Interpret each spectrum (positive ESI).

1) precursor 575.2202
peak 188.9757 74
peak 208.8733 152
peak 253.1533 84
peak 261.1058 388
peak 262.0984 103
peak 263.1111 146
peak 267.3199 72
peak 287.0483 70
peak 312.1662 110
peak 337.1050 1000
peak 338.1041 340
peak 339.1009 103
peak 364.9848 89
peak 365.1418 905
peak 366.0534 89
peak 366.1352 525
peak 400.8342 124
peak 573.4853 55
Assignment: Ion C31H36NaO9+, likely [M+Na]+ of C31H36O9; structure open. Retention 452 s.
Fragment ions: m/z 339.1009 C21H16NaO3+ | m/z 365.1418 C22H21O5+

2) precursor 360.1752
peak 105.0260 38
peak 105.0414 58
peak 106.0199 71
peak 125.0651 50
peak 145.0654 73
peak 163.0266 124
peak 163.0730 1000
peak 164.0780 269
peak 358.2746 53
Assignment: Tentative composition C20H26NO5+. This scan alone may not settle the call. Some main peaks are unassigned, so the spectrum may be mixed. Retention 448 s.

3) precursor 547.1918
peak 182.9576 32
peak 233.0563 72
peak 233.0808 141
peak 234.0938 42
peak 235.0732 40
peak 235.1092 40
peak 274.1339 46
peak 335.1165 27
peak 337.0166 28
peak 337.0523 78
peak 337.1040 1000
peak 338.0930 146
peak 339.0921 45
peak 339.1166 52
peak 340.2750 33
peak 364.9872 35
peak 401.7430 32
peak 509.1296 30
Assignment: Ranked ion formulas (unconfirmed): C26H31N2O11+ (86% of fragment height). Retention 456 s.

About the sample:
Acquired on: maXis
Method: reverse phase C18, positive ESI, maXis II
Run type: blank
Title: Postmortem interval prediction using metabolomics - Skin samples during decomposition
